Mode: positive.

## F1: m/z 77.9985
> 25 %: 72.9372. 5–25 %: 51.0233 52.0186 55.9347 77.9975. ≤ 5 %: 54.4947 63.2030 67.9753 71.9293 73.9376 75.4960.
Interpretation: Likely inorganic or metal-containing ion. RT = 18.1 min

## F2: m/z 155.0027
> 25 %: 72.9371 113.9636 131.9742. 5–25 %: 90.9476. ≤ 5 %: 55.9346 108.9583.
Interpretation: Likely inorganic or metal-containing ion. RT = 18.1 min

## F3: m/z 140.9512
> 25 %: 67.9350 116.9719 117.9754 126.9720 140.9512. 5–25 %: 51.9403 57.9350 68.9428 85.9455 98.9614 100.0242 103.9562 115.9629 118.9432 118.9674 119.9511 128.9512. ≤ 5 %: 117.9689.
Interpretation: Likely inorganic or metal-containing ion. RT = 18.1 min

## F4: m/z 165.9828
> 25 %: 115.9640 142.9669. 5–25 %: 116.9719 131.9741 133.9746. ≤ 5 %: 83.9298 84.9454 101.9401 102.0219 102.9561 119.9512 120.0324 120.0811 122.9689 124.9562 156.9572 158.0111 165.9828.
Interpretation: Likely inorganic or metal-containing ion. RT = 18.1 min

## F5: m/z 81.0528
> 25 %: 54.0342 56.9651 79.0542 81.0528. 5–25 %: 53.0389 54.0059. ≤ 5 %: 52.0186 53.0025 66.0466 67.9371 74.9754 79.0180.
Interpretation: Unknown. RT = 18.1 min

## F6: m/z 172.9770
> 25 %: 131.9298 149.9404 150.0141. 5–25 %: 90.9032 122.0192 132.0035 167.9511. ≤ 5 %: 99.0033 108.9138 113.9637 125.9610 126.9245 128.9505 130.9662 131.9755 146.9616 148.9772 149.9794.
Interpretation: Likely inorganic or metal-containing ion. RT = 18.1 min

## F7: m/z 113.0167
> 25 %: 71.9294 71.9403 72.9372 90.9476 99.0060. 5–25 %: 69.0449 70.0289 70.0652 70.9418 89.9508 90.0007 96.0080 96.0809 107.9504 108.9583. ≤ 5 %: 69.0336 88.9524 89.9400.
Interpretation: No annotation. RT = 18.1 min

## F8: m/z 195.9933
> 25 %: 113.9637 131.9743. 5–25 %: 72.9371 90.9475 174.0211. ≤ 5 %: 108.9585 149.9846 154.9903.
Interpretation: Likely inorganic or metal-containing ion. RT = 18.2 min

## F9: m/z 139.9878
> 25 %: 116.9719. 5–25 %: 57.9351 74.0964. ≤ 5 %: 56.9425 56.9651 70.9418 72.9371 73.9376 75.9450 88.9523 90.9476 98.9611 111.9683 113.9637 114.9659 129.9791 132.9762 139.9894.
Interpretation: Likely inorganic or metal-containing ion. RT = 18.2 min

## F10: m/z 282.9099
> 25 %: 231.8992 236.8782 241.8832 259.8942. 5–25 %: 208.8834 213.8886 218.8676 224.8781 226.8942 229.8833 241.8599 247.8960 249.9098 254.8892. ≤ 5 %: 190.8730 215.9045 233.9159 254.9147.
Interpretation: Likely inorganic or metal-containing ion. RT = 18.2 min

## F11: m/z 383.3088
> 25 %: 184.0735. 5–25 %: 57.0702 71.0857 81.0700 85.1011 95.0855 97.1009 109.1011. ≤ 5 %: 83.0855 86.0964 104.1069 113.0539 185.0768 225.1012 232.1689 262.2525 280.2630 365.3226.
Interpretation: By mass alone: 109.1011 C8H13+, 97.1009 C7H13+, 95.0855 C7H11+, 85.1011 C6H13+, 81.0700 C6H9+, 71.0857 C5H11+, 57.0702 C4H9+. RT = 18.2 min

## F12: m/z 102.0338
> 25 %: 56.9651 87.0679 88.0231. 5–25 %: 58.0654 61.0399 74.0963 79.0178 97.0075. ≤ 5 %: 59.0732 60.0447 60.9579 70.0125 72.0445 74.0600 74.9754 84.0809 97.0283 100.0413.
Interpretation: No confident match or formula. RT = 18.2 min

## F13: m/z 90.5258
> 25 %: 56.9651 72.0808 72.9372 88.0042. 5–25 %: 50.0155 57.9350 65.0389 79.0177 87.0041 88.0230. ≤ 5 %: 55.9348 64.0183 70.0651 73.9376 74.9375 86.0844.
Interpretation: Unassigned. RT = 18.2 min

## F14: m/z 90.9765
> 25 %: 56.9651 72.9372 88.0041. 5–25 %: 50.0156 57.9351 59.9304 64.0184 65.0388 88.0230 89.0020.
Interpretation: Not annotated. RT = 18.2 min

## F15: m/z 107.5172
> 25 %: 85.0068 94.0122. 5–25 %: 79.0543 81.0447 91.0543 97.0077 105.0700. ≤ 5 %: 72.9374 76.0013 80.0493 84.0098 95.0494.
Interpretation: No confident match or formula. RT = 18.2 min

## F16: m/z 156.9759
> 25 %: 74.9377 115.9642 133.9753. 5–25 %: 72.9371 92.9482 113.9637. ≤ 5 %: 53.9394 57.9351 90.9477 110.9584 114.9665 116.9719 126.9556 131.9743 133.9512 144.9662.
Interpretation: Likely inorganic or metal-containing ion. RT = 18.2 min

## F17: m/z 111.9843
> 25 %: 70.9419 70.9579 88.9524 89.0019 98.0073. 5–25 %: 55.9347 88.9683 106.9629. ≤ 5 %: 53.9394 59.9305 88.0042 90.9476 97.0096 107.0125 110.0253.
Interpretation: Likely inorganic or metal-containing ion. RT = 18.2 min

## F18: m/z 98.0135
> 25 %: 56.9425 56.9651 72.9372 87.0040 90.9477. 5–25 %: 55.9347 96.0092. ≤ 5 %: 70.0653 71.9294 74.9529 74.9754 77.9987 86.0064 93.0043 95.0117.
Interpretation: Likely inorganic or metal-containing ion. RT = 18.2 min

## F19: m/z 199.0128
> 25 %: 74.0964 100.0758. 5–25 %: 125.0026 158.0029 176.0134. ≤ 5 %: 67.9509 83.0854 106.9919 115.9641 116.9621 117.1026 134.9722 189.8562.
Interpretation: Not annotated. RT = 18.2 min

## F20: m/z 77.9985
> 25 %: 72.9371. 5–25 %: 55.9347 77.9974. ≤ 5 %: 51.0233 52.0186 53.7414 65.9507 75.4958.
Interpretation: Likely inorganic or metal-containing ion. RT = 18.2 min

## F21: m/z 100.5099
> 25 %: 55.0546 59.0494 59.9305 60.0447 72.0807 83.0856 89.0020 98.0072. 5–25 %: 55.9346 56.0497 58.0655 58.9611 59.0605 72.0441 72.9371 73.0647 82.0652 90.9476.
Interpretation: Unknown. RT = 18.2 min

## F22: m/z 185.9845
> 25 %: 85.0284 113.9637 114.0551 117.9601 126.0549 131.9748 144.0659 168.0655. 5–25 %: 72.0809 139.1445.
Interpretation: No confident match or formula. RT = 18.2 min

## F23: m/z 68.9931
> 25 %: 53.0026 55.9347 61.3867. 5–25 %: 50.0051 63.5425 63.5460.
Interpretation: Likely inorganic or metal-containing ion. This scan alone may not settle the call. RT = 18.2 min

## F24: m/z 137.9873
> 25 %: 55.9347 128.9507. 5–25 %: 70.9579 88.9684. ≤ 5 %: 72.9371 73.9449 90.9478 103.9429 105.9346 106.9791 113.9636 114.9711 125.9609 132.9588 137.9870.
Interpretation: Likely inorganic or metal-containing ion. RT = 18.2 min

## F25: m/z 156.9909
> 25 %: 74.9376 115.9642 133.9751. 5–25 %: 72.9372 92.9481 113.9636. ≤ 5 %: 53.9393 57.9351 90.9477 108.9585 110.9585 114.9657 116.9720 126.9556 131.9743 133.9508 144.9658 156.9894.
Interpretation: Likely inorganic or metal-containing ion. RT = 18.2 min

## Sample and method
Species: Homo sapiens
Material: serum
Method: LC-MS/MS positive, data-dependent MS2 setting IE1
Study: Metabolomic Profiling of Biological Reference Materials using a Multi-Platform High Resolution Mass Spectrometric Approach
Tags: Metabolomics, Biofluid
